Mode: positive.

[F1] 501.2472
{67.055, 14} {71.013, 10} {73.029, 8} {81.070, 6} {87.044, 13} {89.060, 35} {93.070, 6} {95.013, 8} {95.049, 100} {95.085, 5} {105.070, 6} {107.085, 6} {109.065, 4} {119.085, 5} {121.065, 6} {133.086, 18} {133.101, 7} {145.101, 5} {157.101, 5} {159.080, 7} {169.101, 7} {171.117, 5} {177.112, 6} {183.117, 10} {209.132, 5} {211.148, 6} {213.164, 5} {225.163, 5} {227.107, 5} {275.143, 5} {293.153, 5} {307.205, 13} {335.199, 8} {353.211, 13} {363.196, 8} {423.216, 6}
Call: Likely formula C28H36O8 ([M+H]+, ion C28H37O8+). Eluted at 4.4 min.
Annotated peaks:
- 67.055: C5H7+
- 71.013: C3H3O2+
- 73.029: C3H5O2+
- 81.070: C6H9+
- 87.044: C4H7O2+
- 93.070: C7H9+
- 95.013: C5H3O2+
- 95.049: C6H7O+
- 95.085: C7H11+
- 105.070: C8H9+
- 107.085: C8H11+
- 109.065: C7H9O+
- 119.085: C9H11+
- 121.065: C8H9O+
- 145.101: C11H13+
- 157.101: C12H13+
- 159.080: C11H11O+
- 169.101: C13H13+
- 171.117: C13H15+
- 183.117: C14H15+
- 209.132: C16H17+
- 211.148: C16H19+
- 213.164: C16H21+
- 225.163: C17H21+
- 227.107: C15H15O2+
- 275.143: C20H19O+
- 293.153: C20H21O2+
- 307.205: C22H27O+ (C6H10O7 lost)
- 335.199: C23H27O2+ (C5H10O6 lost)
- 353.211: C23H29O3+ (C5H8O5 lost)
- 363.196: C24H27O3+ (C4H10O5 lost)
- 423.216: C26H31O5+ (C2H6O3 lost)

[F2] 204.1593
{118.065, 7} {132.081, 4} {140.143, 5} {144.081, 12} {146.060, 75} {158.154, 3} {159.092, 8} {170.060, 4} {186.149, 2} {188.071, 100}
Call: Ion formula C10H22NO3+; adduct and structure open. A better scan would help confirm this. Much of the strong signal is not assigned to this ion. Eluted at 1.0 min.

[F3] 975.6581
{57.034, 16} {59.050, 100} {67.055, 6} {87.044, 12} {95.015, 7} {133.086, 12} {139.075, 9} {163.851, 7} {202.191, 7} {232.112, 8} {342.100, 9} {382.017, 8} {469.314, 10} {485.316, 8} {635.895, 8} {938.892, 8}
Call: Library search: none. Formula: undetermined. Low-mass fragments fit 87.044 C4H7O2+, 67.055 C5H7+, 59.050 C3H7O+, 57.034 C3H5O+. Eluted at 9.5 min.

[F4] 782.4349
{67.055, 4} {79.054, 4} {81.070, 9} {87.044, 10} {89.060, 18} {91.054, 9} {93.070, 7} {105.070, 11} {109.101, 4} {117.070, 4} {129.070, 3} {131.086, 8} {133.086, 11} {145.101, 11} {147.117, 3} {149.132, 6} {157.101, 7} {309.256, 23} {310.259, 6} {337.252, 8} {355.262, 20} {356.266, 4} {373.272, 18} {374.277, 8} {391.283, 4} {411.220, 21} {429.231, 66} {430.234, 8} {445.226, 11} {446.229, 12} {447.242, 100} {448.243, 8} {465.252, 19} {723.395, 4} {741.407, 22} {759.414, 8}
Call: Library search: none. Formula: undetermined. Low-mass fragments fit 157.101 C12H13+, 149.132 C11H17+, 145.101 C11H13+, 131.086 C10H11+, 105.070 C8H9+, 93.070 C7H9+, 91.054 C7H7+, 89.060 C4H9O2+, 87.044 C4H7O2+, 81.070 C6H9+. Commonly read as 89.060 (polyethylene glycol unit), though other structures fit. Eluted at 5.4 min.

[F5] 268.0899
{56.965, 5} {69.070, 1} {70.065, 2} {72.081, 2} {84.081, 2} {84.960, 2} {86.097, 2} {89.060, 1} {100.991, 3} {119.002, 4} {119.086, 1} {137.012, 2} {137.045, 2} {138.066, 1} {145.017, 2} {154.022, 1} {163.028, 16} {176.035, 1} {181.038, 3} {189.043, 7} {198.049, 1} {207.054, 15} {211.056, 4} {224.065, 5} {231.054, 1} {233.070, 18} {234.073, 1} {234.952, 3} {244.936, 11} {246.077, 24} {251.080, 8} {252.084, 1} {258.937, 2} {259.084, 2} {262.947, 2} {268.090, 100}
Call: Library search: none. Formula: undetermined. Low-mass fragments fit 89.060 C4H9O2+, 86.097 C5H12N+, 84.081 C5H10N+, 72.081 C4H10N+, 70.065 C4H8N+. Eluted at 2.8 min.

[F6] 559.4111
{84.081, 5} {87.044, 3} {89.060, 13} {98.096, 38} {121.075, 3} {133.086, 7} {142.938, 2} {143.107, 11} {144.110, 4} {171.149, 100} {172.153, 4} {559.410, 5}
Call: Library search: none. Ranked ion formulas (unconfirmed): C33H55N2O5+, score 0.36. Low-mass fragments fit 171.149 C9H19N2O+, 143.107 C8H15O2+, 98.096 C6H12N+, 89.060 C4H9O2+. Eluted at 4.5 min.

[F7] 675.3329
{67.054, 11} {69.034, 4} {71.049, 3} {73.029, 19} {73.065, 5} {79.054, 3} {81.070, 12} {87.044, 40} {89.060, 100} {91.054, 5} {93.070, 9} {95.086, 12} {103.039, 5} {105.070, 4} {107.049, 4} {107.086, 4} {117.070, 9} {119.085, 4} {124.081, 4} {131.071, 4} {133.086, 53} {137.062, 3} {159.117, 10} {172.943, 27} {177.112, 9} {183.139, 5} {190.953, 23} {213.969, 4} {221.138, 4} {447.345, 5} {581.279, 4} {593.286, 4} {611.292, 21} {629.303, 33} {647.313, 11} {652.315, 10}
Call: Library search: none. Formula: undetermined. Low-mass fragments fit 159.117 C12H15+, 117.070 C9H9+, 95.086 C7H11+, 93.070 C7H9+, 91.054 C7H7+, 89.060 C4H9O2+, 87.044 C4H7O2+, 81.070 C6H9+, 73.065 C4H9O+, 73.029 C3H5O2+, 67.054 C5H7+. Commonly read as 89.060 (polyethylene glycol unit), though other structures fit. Eluted at 4.7 min.

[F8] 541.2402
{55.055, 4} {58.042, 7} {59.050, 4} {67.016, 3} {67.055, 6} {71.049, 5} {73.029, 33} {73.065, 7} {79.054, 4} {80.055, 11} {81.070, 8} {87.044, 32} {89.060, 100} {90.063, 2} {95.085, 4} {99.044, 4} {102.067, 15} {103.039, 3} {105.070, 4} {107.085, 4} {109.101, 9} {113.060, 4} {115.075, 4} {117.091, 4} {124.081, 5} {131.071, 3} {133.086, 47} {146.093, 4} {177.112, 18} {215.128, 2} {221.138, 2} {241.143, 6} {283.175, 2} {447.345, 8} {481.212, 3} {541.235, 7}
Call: Likely formula C28H38O9 ([M+Na]+, ion C28H38NaO9+). A better scan would help confirm this. Eluted at 4.4 min.
Annotated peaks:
- 67.055: C5H7+
- 71.049: C4H7O+
- 73.029: C3H5O2+
- 73.065: C4H9O+
- 81.070: C6H9+
- 87.044: C4H7O2+
- 89.060: C4H9O2+
- 95.085: C7H11+
- 107.085: C8H11+
- 109.101: C8H13+
- 115.075: C6H11O2+
- 117.091: C6H13O2+
- 177.112: C8H17O4+
- 241.143: C13H21O4+
- 541.235: C28H38NaO9+ (precursor)

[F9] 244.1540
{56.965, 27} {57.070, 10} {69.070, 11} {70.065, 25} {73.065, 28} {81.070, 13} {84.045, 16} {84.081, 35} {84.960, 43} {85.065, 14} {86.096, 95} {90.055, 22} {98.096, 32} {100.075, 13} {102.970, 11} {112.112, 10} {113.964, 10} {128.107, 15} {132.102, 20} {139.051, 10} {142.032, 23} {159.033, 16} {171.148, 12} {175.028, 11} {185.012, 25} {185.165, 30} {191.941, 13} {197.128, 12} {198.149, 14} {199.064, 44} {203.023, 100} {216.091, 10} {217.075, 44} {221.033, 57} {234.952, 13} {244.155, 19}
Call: Tentative composition C12H22NO4+. Eluted at 0.7 min.

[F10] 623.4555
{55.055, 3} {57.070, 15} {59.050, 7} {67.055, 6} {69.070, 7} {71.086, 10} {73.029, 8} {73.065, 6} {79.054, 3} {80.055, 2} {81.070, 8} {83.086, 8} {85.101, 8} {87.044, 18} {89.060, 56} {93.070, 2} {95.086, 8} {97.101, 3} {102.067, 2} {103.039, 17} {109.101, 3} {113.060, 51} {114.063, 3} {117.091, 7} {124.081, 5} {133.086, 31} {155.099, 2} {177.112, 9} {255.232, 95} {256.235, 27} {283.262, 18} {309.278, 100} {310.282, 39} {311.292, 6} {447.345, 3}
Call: Likely formula C32H60O10 ([M+NH4]+, ion C32H64NO10+). What was isolated is the M+1 isotope of that ion. Eluted at 8.0 min.

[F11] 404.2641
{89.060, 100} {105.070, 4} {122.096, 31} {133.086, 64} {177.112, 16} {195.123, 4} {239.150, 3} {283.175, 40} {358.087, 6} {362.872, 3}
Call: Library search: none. Ranked ion formulas (unconfirmed): C20H38NO7+, score 0.72. If C20H38NO7+: fragment formulas: 283.175 C12H27O7+, 195.123 C8H19O5+, 177.112 C8H17O4+, 105.070 C8H9+, 89.060 C4H9O2+. Eluted at 1.6 min.

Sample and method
Organism or sample type: Homo sapiens
MS platform: Q Exactive
Study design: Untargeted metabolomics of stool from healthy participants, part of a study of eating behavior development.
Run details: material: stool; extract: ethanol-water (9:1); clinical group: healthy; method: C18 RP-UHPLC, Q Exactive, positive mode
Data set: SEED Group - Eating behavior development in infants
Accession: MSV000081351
